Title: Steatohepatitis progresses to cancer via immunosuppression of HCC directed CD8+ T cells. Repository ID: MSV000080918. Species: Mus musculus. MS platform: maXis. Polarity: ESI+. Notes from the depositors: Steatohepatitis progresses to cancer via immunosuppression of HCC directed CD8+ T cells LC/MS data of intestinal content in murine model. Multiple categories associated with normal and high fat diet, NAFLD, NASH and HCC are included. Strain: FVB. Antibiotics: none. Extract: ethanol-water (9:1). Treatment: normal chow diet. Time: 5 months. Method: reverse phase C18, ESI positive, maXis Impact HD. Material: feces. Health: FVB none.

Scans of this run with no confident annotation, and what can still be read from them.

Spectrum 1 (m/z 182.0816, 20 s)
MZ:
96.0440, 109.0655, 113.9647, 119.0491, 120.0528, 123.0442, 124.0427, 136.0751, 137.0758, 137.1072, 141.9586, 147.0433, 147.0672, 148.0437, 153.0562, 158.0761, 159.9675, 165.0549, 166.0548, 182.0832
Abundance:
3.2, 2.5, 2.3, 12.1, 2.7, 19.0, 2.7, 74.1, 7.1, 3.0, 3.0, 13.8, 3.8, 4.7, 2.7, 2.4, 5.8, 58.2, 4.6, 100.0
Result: Losses from the precursor: NH3 to 165.0549, CH2O2 to 136.0751. Candidate ion formulas, none certain: C9H12NO3+, score 0.92. If right, neutral C9H11NO3, [M+H]+. If C9H12NO3+: fragment formulas: 165.0549 C9H9O3+, 147.0433 C9H7O2+, 136.0751 C8H10NO+, 123.0442 C7H7O2+, 119.0491 C8H7O+, 96.0440 C5H6NO+. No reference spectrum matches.

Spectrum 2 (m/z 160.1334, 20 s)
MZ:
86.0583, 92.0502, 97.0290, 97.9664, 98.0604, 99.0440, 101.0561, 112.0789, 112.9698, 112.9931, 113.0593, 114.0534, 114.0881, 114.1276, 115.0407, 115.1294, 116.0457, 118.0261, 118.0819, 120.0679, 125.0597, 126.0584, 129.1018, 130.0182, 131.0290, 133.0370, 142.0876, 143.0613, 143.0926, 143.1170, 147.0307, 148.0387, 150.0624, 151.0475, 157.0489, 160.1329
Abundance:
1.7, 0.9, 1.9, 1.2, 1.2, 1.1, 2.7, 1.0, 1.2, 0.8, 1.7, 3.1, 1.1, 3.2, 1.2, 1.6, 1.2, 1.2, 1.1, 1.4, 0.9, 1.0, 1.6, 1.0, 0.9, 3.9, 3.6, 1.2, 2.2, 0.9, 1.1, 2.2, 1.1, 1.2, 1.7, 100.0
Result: Best ion formula, uncertain: C8H18NO2+.

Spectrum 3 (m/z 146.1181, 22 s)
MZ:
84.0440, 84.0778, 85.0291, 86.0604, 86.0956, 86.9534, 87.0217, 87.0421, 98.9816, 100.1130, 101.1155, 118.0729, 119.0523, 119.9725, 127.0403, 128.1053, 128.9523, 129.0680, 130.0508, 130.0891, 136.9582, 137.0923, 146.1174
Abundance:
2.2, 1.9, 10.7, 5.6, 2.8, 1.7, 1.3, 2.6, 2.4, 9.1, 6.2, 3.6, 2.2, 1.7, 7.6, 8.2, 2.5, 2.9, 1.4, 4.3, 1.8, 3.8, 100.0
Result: The ion is C7H16NO2+. This scan alone may not settle the call.

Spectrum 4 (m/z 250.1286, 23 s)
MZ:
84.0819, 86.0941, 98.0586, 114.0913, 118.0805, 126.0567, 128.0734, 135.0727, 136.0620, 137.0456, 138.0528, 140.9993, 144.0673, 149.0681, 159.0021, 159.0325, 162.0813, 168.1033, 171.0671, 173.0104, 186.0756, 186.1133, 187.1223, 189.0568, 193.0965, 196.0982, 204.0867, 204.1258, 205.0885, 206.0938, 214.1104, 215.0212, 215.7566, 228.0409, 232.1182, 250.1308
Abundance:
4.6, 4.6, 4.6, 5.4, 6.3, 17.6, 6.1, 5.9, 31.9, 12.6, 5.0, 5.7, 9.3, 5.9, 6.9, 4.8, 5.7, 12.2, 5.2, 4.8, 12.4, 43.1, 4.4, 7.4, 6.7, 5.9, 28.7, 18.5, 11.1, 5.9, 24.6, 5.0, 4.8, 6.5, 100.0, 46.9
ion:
-, -, -, C6H12NO+ loss of C4H8O5, -, -, -, -, -, C4H9O5+ loss of C6H11NO, -, -, -, -, -, -, -, -, -, -, C8H12NO4+ loss of C2H8O2, C9H16NO3+ loss of CH2O2 + H2O, -, -, -, -, C8H14NO5+ loss of C2H6O, -, -, -, -, -, -, -, C10H18NO5+ loss of H2O, C10H20NO6+ precursor
Result: Best ion formula, uncertain: C10H20NO6+. This scan alone may not settle the call.

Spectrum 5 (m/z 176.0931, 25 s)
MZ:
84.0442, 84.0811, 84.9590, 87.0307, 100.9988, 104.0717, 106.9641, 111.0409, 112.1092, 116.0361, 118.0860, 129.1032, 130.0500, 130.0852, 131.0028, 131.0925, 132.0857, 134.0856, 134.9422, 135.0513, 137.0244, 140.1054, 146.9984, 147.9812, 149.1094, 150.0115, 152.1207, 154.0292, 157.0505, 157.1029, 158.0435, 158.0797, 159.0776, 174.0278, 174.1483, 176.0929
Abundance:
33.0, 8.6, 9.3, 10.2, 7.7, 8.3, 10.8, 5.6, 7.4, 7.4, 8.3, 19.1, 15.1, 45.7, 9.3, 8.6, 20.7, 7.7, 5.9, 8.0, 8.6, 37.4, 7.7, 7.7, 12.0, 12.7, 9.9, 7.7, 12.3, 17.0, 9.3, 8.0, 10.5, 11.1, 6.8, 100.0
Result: By mass alone: 130.0500 C5H8NO3+, 118.0860 C5H12NO2+, 84.0811 C5H10N+, 84.0442 C4H6NO+. Formula: undetermined. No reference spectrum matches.

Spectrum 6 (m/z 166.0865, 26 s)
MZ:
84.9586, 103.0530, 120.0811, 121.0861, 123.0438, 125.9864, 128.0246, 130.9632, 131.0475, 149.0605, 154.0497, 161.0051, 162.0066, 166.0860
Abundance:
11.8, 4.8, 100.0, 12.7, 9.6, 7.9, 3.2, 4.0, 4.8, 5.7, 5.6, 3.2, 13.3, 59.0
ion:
-, -, C8H10N+ loss of CH2O2, -, C7H7O2+ loss of C2H5N, -, -, -, -, C9H9O2+ loss of NH3, -, -, -, C9H12NO2+ precursor
Result: Likely formula C9H11NO2 ([M+H]+, ion C9H12NO2+). This scan alone may not settle the call.
Ranked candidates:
0.20 Phenylalanine, NC(Cc1ccccc1)C(=O)O as [M+H]+
0.06 Cinnamic acid, O=C(O)C=Cc1ccccc1 as [M+NH4]+
0.74 other

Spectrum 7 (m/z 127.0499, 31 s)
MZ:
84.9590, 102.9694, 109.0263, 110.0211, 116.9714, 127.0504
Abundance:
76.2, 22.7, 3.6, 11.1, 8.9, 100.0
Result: Best ion formula, uncertain: C5H7N2O2+. This scan alone may not settle the call.

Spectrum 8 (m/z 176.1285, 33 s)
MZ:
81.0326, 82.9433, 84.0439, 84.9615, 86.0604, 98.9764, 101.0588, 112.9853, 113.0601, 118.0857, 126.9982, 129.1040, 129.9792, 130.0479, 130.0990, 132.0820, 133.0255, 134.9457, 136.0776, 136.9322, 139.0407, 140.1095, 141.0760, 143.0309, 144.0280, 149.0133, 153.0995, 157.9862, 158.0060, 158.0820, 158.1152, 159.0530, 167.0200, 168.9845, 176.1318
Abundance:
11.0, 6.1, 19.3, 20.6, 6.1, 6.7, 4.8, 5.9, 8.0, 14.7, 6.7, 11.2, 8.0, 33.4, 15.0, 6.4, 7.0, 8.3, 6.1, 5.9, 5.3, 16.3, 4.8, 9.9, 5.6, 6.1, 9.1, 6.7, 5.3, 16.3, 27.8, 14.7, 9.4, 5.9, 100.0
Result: By mass alone: 118.0857 C5H12NO2+, 86.0604 C4H8NO+. Formula: undetermined. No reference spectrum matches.

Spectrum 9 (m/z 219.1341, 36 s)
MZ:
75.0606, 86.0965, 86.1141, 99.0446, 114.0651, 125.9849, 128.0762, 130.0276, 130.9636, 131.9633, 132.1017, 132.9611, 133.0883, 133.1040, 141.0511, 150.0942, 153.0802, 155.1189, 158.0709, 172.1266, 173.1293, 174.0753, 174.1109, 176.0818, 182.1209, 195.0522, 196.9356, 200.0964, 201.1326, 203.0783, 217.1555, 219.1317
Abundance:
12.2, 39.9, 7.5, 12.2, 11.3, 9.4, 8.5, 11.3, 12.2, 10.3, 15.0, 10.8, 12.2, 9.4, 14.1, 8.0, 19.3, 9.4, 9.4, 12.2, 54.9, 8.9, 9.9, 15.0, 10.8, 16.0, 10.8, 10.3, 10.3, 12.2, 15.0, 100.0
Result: Losses from the precursor: C2H7N to 174.0753, CH2O2 to 173.1293, CH2O2 + H2O to 155.1189. By mass alone: 158.0709 C9H8N3+, 99.0446 C5H7O2+, 86.0965 C5H12N+. Formula: undetermined. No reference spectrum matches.

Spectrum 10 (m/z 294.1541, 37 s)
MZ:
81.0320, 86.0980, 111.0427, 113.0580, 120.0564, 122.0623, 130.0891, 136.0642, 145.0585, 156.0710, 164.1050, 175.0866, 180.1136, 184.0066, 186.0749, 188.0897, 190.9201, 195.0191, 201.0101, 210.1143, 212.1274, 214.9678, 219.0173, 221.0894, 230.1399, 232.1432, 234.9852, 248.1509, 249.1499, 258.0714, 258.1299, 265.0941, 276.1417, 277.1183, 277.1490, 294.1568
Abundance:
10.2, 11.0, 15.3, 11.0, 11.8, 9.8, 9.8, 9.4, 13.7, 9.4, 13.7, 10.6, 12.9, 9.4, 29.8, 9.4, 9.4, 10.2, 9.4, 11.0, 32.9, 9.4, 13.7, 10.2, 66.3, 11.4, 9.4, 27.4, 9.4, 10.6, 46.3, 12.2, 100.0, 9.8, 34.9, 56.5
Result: The ion is C12H24NO7+.

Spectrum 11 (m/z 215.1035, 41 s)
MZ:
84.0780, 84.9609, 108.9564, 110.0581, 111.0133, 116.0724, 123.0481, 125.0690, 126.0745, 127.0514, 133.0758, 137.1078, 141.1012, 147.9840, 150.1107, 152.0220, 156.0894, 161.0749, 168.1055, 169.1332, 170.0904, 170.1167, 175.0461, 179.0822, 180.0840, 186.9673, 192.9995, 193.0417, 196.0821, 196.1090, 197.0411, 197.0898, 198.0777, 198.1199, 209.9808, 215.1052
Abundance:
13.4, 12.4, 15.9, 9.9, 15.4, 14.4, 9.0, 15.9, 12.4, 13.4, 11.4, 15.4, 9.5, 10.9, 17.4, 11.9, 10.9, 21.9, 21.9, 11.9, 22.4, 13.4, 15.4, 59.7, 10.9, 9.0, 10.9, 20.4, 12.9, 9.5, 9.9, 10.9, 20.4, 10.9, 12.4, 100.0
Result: Losses from the precursor: NH3 to 198.0777, 2 H2O to 179.0822. By mass alone: 137.1078 C8H13N2+. Formula: undetermined. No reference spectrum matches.

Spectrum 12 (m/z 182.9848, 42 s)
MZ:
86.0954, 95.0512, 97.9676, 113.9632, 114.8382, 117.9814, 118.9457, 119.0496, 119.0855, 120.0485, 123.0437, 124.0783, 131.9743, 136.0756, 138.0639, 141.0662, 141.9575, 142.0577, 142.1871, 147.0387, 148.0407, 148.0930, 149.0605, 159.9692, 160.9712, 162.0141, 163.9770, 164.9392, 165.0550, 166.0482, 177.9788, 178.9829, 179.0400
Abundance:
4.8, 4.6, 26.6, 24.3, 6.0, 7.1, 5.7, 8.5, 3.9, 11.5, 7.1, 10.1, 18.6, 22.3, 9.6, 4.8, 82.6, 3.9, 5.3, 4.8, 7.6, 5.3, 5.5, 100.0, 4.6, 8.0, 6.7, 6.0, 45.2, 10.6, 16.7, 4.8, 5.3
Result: Reads as inorganic or metal-containing ion.

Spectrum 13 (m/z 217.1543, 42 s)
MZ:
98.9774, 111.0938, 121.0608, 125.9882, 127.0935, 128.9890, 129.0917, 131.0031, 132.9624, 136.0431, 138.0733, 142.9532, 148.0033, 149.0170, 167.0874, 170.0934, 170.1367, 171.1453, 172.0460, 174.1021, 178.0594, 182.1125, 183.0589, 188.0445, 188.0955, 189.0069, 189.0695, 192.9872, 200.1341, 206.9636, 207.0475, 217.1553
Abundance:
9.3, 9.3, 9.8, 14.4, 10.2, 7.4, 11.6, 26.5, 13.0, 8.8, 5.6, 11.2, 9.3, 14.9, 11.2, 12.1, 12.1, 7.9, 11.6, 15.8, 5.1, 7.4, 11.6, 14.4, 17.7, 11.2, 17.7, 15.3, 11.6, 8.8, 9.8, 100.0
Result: Best ion formula, uncertain: C10H21N2O3+. This scan alone may not settle the call. Much of the strong signal is not assigned to this ion.

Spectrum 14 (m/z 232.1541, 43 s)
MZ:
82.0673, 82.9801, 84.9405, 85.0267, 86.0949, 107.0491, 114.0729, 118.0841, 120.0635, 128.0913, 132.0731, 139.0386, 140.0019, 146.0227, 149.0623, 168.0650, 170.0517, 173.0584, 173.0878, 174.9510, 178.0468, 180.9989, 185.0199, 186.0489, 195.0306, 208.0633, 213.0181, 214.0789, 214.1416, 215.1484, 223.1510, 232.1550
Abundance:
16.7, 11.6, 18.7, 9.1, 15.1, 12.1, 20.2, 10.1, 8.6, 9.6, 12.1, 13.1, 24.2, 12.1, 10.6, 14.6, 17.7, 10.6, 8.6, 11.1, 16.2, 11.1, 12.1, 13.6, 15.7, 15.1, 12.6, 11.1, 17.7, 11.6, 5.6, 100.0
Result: Best ion formula, uncertain: C11H22NO4+. Much of the strong signal is not assigned to this ion.

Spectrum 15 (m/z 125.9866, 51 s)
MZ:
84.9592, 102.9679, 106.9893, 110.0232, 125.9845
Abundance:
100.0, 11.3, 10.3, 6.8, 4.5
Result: Reads as calcium adduct ion (CaC3H4NO2+).
